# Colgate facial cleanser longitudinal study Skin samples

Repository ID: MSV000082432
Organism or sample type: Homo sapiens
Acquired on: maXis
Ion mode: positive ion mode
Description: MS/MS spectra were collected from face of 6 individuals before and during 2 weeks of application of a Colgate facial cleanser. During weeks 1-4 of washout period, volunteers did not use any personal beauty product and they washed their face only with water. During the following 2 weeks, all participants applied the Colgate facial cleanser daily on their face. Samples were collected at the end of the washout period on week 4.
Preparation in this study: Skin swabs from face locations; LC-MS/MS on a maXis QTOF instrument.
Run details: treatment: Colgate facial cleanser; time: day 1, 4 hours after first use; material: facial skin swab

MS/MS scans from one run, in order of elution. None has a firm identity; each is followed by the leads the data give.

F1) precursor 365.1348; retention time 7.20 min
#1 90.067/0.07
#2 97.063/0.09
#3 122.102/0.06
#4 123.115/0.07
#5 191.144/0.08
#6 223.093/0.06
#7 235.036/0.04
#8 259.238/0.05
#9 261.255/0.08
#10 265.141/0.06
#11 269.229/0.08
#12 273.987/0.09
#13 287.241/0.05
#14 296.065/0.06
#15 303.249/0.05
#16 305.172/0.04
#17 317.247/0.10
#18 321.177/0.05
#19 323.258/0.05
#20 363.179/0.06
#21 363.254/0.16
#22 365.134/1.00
Ion formula probably C20H22NaO5+. This ion alone may not settle the call.

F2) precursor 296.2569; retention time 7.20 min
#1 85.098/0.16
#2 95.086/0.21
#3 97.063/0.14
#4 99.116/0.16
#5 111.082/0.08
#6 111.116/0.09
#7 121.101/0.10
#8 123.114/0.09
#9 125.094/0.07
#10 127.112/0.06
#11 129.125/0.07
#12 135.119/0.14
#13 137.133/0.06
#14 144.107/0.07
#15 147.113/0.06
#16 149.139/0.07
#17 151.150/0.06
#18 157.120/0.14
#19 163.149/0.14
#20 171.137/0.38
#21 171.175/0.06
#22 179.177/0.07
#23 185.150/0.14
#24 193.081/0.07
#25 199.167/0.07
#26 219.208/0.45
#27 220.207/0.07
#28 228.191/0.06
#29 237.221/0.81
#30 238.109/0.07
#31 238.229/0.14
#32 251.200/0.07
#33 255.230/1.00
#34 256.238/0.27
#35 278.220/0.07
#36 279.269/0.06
Ion formula probably C18H34NO2+. A better scan would help confirm this. (p = 0.82).
Peaks: m/z 255.230 C16H31O2+ loss of C2H3N | m/z 251.200 C16H27O2+ loss of C2H7N | m/z 237.221 C16H29O+ loss of C2H5NO | m/z 220.207 C15H26N+ loss of C3H8O2 | m/z 199.167 C12H23O2+ loss of C6H11N | m/z 171.175 C11H23O+ | m/z 171.137 C10H19O2+ | m/z 163.149 C12H19+ | m/z 137.133 C10H17+ | m/z 127.112 C8H15O+ | m/z 121.101 C9H13+ | m/z 111.116 C8H15+ | m/z 99.116 C7H15+ | m/z 95.086 C7H11+

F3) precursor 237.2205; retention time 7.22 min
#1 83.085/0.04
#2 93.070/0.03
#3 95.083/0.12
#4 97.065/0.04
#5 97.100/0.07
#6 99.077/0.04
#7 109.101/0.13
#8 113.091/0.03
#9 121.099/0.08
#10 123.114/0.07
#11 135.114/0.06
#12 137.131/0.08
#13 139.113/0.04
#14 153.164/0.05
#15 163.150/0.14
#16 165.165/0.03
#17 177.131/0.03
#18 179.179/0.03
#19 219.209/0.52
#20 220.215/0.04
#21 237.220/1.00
C16H29O+; most likely C16H28O as [M+H]+. No structure assigned.

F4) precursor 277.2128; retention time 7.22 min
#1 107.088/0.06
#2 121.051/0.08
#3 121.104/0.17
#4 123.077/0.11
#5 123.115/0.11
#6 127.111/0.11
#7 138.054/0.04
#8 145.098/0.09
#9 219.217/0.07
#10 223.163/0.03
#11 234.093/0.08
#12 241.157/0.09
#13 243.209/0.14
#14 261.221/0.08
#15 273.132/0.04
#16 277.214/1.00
Ion formula probably C16H30NaO2+. A better scan would help confirm this.

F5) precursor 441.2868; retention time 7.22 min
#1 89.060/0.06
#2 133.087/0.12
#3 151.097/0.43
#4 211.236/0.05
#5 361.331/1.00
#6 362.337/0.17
Tentatively 2-[2-(2-pentadecoxyethoxy)ethoxy]ethyl hydrogen sulfate, CCCCCCCCCCCCCCCOCCOCCOCCOS(=O)(=O)O or a related isomer (C21H44O7S, [M+H]+). A better scan would help confirm this. (p = 0.66).
Peaks: m/z 361.331 C21H45O4+ loss of SO3 | m/z 151.097 C6H15O4+ | m/z 89.060 C4H9O2+
Ranked candidates for C21H44O7S [M+H]+: 2-[2-(2-pentadecoxyethoxy)ethoxy]ethyl hydrogen sulfate, CCCCCCCCCCCCCCCOCCOCCOCCOS(=O)(=O)O 66% | other 34%

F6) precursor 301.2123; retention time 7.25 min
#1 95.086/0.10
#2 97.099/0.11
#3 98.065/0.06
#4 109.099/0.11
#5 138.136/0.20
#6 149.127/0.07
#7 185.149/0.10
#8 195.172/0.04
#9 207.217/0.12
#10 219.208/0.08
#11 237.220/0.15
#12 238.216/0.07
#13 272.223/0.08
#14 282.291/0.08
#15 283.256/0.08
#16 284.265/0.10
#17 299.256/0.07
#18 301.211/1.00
The ion is C18H30NaO2+. This ion alone may not settle the call.

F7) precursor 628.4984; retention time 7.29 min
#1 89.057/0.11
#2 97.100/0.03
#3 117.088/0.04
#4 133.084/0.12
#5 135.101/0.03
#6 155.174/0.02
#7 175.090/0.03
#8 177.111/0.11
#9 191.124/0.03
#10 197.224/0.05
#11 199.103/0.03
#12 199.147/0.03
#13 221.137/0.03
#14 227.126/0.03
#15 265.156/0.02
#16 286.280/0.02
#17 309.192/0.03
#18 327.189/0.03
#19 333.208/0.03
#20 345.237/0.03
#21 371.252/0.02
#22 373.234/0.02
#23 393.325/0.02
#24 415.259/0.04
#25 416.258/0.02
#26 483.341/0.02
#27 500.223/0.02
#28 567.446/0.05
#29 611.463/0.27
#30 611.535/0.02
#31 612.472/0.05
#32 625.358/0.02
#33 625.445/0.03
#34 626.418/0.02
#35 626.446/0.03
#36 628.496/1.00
Ion formula probably C32H70NO10+.

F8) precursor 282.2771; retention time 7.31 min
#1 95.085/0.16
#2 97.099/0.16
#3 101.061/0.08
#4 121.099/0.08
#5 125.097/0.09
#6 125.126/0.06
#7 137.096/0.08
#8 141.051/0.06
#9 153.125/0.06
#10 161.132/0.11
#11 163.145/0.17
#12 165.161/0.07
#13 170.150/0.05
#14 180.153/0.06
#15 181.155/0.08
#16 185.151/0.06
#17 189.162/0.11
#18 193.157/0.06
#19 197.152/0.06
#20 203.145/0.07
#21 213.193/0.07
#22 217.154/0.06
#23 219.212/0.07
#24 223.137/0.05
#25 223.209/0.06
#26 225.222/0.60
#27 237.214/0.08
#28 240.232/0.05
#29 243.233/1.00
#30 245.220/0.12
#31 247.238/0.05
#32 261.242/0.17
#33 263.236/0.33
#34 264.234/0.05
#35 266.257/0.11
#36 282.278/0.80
The ion is C18H36NO+. A better scan would help confirm this. Some main peaks are unassigned, so the spectrum may be mixed.

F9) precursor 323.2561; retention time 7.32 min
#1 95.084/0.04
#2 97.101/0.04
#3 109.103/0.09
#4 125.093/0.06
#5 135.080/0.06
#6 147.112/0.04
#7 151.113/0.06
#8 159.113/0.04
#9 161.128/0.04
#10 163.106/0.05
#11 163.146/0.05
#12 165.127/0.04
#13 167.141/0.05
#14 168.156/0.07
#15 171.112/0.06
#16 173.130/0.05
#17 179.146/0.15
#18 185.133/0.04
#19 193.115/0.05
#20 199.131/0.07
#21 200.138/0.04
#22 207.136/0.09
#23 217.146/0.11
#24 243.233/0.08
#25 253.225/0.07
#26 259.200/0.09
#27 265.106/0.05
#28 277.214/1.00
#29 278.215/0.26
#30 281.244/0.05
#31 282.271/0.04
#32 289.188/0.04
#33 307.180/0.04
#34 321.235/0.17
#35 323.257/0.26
Tentatively the lipid FA 18:3;O ethyl ester (C20H34O3, [M+H]+). (p = 0.52).
Peaks: m/z 323.257 C20H35O3+ precursor | m/z 277.214 C18H29O2+ loss of C2H6O | m/z 243.233 C15H31O2+ loss of C5H4O | m/z 165.127 C11H17O+ | m/z 135.080 C9H11O+ | m/z 97.101 C7H13+ | m/z 95.084 C7H11+

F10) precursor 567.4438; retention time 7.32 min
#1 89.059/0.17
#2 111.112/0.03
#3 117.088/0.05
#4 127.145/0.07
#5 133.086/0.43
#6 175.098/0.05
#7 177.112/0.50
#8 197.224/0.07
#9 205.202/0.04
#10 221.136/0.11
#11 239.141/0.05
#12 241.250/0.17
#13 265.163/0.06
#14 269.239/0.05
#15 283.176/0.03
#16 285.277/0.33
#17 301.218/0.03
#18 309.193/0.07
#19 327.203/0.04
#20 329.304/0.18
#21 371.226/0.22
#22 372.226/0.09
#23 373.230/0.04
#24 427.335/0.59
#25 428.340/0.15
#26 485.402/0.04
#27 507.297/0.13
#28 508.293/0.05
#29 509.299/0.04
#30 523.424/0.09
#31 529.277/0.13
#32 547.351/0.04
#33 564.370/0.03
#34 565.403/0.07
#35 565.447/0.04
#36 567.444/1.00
Ion formula probably C30H63O9+. This ion alone may not settle the call. (p = 0.90).
Peaks: m/z 567.444 C30H63O9+ precursor | m/z 371.226 C16H35O9+ | m/z 329.304 C20H41O3+ | m/z 327.203 C14H31O8+ | m/z 285.277 C18H37O2+ | m/z 283.176 C12H27O7+ | m/z 265.163 C12H25O6+ | m/z 239.141 C17H19O+ | m/z 177.112 C8H17O4+ | m/z 133.086 C6H13O3+ | m/z 89.059 C4H9O2+

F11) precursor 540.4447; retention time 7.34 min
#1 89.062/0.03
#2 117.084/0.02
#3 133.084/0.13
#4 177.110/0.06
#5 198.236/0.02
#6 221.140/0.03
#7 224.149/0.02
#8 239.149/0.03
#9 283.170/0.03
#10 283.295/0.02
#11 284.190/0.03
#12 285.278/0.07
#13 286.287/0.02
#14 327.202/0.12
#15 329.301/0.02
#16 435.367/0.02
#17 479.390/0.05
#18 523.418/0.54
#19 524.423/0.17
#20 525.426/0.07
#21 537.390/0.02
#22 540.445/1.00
Tentatively CCCCCCCCCCCCCCOCCOCCOCCOCCOCCOCCOCCO or a related isomer (C28H58O8, [M+NH4]+). (p = 0.63).
Peaks: m/z 540.445 C28H62NO8+ precursor | m/z 523.418 C28H59O8+ loss of NH3 | m/z 479.390 C26H55O7+ loss of C2H7NO | m/z 327.202 C14H31O8+ | m/z 285.278 C18H37O2+ | m/z 239.149 C10H23O6+
Ranked candidates for C28H58O8 [M+NH4]+: CCCCCCCCCCCCCCOCCOCCOCCOCCOCCOCCOCCO 63% | other 37%

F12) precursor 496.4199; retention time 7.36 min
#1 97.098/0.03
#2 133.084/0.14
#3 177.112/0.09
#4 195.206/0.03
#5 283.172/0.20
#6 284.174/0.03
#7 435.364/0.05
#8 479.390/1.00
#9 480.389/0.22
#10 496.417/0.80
Ion formula probably C26H58NO7+. (p = 0.58).
Peaks: m/z 496.417 C26H58NO7+ precursor | m/z 480.389 C25H54NO7+ loss of CH4 | m/z 479.390 C26H55O7+ loss of NH3 | m/z 435.364 C24H51O6+ loss of C2H7NO | m/z 283.172 C12H27O7+

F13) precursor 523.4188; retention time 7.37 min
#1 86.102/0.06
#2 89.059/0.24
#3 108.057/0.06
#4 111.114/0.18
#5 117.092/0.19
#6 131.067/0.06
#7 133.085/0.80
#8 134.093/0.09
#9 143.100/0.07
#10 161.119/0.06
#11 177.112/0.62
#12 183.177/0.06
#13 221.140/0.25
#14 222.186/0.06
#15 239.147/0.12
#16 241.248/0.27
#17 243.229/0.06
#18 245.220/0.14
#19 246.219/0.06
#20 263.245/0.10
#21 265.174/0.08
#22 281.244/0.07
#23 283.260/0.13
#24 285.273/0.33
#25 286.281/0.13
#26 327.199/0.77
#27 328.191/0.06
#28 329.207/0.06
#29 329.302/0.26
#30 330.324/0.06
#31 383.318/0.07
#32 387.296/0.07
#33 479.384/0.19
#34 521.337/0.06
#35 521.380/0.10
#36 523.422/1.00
C28H59O8+; most likely C28H58O8 as [M+H]+. No structure assigned. (p = 0.81).
Peaks: m/z 523.422 C28H59O8+ precursor | m/z 329.302 C20H41O3+ | m/z 327.199 C14H31O8+ | m/z 243.229 C15H31O2+ | m/z 239.147 C10H23O6+ | m/z 117.092 C6H13O2+
Ranked candidates for C28H58O8 [M+H]+: CCCCCCCCCCCCCCOCCOCCOCCOCCOCCOCCOCCO 38% | CC(C)(C)OCCCCCCCCCCCCOCCOCCOCCOCCOCCOCCO 7% | other 55%

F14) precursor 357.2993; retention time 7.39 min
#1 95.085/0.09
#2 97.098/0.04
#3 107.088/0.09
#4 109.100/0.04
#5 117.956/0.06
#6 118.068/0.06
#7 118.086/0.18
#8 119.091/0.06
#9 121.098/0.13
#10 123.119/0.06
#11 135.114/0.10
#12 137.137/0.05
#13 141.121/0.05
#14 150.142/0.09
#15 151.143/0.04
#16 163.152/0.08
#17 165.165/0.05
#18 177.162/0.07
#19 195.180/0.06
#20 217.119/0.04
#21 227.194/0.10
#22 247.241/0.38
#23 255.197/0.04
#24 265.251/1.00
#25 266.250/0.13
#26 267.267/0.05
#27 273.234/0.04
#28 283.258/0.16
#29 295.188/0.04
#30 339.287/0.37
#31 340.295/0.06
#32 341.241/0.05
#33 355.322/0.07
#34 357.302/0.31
C21H41O4+; most likely C21H40O4 as [M+H]+. No structure assigned. A better scan would help confirm this. (p = 0.83).
Peaks: m/z 357.302 C21H41O4+ precursor | m/z 339.287 C21H39O3+ loss of H2O | m/z 267.267 C18H35O+ loss of C3H6O3 | m/z 265.251 C18H33O+ loss of C3H8O3 | m/z 247.241 C18H31+ | m/z 177.162 C13H21+ | m/z 109.100 C8H13+ | m/z 95.085 C7H11+

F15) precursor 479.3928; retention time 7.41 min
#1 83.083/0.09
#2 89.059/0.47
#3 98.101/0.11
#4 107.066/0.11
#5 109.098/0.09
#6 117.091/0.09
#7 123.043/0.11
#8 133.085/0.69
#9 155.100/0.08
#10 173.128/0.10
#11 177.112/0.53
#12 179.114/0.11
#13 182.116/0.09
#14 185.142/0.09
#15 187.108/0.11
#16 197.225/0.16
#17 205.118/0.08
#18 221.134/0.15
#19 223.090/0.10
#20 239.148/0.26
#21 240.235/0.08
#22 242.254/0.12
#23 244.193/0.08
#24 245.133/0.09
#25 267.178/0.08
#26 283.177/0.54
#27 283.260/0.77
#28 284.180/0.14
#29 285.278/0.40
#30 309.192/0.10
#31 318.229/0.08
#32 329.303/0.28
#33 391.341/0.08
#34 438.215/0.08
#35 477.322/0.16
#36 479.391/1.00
Ion formula probably C26H55O7+. (p = 0.84).
Peaks: m/z 479.391 C26H55O7+ precursor | m/z 391.341 C22H47O5+ loss of C4H8O2 | m/z 329.303 C20H41O3+ | m/z 309.192 C14H29O7+ | m/z 285.278 C18H37O2+ | m/z 283.177 C12H27O7+ | m/z 267.178 C12H27O6+ | m/z 239.148 C10H23O6+ | m/z 197.225 C14H29+ | m/z 123.043 C7H7O2+ | m/z 117.091 C6H13O2+
Ranked candidates for C26H54O7 [M+H]+: 3,6,9,12,15,18-Hexaoxadotriacontan-1-ol, CCCCCCCCCCCCCCOCCOCCOCCOCCOCCOCCO 38% | CCCCCCCCCCOCCOCCOCCOCCOCCOCCCCCCO 8% | CCCCCCCCCCCCCCC(O)COCCOCCOCCOCCOCCO 5% | other 49%

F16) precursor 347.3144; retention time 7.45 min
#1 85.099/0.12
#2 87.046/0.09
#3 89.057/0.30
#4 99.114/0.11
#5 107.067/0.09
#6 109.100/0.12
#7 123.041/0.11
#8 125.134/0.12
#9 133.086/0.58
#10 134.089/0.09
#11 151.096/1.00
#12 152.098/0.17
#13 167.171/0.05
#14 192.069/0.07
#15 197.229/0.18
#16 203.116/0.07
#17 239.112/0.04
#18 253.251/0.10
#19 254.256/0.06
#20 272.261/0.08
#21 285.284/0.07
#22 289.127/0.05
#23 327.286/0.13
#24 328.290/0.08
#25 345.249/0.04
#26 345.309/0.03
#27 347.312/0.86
C20H43O4+; most likely C20H42O4 as [M+H]+. No structure assigned. A better scan would help confirm this. (p = 0.89).
Peaks: m/z 347.312 C20H43O4+ precursor | m/z 253.251 C17H33O+ loss of C3H10O3 | m/z 151.096 C6H15O4+ | m/z 109.100 C8H13+
Ranked candidates for C20H42O4 [M+H]+: 2-[2-(2-tetradecoxyethoxy)ethoxy]ethanol, CCCCCCCCCCCCCCOCCOCCOCCO 31% | 2-[2-(2-tetradecan-7-yloxyethoxy)ethoxy]ethanol, CCCCCCCC(CCCCCC)OCCOCCOCCO 4% | 2-[2-(2-tetradecan-5-yloxyethoxy)ethoxy]ethanol, CCCCCCCCCC(CCCC)OCCOCCOCCO 4% | other 61%
